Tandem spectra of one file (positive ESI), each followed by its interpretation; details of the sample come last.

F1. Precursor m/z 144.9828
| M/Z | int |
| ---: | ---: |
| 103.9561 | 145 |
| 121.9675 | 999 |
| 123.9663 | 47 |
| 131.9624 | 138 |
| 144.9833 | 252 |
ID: Reads as inorganic or metal-containing ion. A better scan would help confirm this. (p = 0.65). It comes off at 8.7 min.

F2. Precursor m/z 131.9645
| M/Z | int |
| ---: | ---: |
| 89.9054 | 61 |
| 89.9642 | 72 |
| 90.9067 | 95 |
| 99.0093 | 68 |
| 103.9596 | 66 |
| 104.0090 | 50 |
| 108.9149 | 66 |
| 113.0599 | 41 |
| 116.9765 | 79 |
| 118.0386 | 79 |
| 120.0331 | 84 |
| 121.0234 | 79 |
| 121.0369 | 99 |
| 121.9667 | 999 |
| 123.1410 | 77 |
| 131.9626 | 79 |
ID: Reads as inorganic or metal-containing ion. (p = 0.80). It comes off at 8.8 min.

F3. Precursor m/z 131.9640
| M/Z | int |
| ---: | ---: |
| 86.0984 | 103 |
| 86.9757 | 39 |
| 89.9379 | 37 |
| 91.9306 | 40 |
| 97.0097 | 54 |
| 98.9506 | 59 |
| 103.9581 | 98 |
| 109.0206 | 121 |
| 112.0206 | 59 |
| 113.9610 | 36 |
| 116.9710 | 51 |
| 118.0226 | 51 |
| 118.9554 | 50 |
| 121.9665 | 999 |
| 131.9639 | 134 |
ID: Reads as inorganic or metal-containing ion. (p = 0.80). It comes off at 8.8 min.

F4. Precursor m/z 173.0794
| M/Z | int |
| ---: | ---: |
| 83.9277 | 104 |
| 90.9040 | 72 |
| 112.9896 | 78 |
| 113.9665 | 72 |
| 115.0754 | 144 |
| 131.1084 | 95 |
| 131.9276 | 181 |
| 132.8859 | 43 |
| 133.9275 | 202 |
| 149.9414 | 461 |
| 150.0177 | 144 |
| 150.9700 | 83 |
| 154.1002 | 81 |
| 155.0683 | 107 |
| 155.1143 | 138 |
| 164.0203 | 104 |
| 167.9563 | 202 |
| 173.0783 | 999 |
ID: Losses from the precursor: H2O to 155.0683. Formula: undetermined. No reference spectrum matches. It comes off at 8.9 min.

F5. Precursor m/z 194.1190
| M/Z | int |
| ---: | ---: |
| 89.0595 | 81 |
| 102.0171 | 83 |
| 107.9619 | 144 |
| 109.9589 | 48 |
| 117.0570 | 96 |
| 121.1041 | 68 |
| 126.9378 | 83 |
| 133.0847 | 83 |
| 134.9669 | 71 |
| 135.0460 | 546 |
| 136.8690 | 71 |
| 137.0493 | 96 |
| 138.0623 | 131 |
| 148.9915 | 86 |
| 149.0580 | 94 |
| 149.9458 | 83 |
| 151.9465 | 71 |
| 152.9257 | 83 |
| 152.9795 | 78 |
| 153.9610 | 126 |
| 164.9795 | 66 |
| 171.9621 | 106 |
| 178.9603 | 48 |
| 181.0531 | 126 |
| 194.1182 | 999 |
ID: Losses from the precursor: C3H9N to 135.0460. Formula: undetermined. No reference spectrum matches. It comes off at 8.9 min.

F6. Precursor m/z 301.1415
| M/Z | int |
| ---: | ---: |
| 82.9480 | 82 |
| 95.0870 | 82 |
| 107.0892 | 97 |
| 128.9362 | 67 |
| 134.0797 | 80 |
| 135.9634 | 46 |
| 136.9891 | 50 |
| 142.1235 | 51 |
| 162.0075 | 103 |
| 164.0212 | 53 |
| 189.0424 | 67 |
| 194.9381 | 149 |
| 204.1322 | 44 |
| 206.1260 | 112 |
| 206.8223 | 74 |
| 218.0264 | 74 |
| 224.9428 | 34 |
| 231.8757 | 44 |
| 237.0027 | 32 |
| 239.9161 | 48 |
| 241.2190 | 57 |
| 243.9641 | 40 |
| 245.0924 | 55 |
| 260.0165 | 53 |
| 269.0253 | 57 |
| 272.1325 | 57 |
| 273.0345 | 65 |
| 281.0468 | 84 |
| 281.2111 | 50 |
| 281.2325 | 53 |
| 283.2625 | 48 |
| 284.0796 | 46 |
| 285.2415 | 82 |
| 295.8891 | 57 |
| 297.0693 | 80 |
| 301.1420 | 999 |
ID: Tentative composition C16H22NaO4+. A better scan would help confirm this. It comes off at 9.0 min.

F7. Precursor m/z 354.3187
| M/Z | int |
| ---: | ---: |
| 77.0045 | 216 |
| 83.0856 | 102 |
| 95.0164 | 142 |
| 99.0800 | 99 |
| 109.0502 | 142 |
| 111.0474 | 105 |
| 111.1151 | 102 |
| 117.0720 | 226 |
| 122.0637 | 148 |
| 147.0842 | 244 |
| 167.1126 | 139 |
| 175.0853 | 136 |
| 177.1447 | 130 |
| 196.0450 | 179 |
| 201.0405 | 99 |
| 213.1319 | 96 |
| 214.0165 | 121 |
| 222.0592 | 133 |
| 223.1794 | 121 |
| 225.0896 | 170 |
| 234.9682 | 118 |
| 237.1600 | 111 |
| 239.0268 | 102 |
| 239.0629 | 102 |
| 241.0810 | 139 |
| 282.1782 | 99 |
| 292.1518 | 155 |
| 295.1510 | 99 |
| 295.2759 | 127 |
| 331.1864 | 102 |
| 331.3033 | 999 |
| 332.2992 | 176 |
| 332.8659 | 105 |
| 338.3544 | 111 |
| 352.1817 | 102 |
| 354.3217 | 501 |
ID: Formula: undetermined. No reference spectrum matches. It comes off at 9.0 min.

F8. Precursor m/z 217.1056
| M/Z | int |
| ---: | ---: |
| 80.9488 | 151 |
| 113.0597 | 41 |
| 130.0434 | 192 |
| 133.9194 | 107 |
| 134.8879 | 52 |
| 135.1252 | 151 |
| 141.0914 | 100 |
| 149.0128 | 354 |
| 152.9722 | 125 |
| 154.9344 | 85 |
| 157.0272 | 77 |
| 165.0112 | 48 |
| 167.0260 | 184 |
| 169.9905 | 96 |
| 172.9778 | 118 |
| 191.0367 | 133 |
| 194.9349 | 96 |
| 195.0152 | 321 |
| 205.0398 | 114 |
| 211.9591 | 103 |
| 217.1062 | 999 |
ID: Formula: undetermined. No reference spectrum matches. It comes off at 9.0 min.

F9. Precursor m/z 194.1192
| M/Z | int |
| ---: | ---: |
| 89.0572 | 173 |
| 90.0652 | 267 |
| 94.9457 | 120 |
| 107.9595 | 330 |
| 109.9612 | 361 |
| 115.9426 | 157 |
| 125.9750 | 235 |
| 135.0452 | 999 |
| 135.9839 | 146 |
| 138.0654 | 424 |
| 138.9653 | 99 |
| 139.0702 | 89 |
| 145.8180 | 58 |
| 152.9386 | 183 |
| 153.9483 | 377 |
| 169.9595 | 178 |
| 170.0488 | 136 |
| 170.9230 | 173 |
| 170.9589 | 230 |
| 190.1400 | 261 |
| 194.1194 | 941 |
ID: Losses from the precursor: C3H9N to 135.0452. Formula: undetermined. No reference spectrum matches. It comes off at 9.0 min.

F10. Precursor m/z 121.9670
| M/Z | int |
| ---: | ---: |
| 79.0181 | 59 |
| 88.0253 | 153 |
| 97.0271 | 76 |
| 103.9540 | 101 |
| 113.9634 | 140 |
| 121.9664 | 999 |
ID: Reads as inorganic or metal-containing ion. (p = 0.80). It comes off at 9.1 min.

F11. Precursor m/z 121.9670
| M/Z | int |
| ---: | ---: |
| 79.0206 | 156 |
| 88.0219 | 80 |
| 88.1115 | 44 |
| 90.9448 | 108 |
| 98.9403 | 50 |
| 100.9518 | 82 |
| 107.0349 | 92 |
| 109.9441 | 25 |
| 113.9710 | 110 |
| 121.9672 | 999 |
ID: Reads as inorganic or metal-containing ion. A better scan would help confirm this. (p = 0.78). It comes off at 9.1 min.

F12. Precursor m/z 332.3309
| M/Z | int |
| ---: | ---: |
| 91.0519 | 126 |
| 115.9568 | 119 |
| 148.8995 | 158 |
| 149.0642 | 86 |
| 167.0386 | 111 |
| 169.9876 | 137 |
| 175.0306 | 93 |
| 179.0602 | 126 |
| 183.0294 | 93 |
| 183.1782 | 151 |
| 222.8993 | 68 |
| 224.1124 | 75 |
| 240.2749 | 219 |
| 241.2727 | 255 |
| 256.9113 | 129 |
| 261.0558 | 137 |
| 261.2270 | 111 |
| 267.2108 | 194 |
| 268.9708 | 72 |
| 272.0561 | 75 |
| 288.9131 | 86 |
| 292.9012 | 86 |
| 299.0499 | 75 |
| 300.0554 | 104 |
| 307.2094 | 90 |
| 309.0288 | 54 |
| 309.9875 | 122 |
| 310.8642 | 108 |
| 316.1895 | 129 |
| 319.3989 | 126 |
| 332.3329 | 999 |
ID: Tentative composition C23H42N+. Much of the strong signal is not assigned to this ion. It comes off at 9.1 min.

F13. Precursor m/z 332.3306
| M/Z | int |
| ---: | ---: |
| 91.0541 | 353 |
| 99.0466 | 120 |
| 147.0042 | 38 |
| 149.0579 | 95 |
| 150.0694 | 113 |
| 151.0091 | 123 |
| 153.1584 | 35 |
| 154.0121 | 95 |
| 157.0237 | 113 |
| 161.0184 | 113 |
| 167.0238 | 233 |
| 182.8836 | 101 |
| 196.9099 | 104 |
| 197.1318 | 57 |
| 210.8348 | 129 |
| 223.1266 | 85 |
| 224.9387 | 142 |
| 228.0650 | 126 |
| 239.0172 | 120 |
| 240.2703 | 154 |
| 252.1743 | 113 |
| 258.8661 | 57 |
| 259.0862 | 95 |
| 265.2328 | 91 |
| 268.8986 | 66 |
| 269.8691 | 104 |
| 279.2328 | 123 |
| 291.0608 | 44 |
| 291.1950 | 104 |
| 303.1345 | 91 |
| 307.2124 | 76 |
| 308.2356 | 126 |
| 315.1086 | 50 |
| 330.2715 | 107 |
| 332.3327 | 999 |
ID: Tentatively Benzyl-dimethyl-tetradecylammonium, CCCCCCCCCCCCCC[N+](C)(C)Cc1ccccc1 or a related isomer (C23H42N, [M]+). Much of the strong signal is not assigned to this ion. It comes off at 9.1 min.

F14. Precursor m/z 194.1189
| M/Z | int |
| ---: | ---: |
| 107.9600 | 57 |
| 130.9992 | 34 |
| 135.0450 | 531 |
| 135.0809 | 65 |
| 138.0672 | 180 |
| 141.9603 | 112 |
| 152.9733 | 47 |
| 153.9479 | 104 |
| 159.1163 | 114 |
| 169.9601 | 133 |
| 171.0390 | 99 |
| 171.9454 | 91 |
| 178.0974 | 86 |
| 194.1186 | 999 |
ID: Losses from the precursor: C3H9N to 135.0450. Tentative composition C11H16NO2+. A better scan would help confirm this. It comes off at 9.1 min.

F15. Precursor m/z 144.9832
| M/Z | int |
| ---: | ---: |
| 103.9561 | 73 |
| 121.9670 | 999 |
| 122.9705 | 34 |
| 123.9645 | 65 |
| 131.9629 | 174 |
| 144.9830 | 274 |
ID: Tentative composition C5H2N2NaS+. This spectrum alone may not be enough to confirm it. Much of the strong signal is not assigned to this ion. It comes off at 9.2 min.

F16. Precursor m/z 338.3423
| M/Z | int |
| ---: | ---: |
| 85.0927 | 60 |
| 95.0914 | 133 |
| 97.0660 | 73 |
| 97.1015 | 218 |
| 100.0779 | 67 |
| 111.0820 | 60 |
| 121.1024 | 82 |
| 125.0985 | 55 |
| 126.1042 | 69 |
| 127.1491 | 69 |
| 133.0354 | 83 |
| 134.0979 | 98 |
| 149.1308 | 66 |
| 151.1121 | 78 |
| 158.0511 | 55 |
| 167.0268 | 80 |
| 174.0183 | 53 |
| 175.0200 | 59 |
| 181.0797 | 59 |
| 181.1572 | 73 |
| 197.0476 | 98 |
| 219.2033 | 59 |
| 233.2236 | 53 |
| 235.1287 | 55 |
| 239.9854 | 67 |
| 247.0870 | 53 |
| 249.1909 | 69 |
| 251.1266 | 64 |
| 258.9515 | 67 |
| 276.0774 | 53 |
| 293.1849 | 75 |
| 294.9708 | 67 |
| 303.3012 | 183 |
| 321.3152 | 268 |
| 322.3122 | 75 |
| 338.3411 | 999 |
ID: Losses from the precursor: NH3 to 321.3152. A weak lead: FA 22:1 amide, C22H43NO, [M+H]+. It comes off at 9.2 min.

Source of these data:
Acquired on: maXis 4G
Study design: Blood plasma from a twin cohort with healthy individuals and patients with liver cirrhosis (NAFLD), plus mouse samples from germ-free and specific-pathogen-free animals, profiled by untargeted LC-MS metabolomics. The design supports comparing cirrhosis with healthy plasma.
Run details: run type: blank
Project: Nobel twin study blood plasma
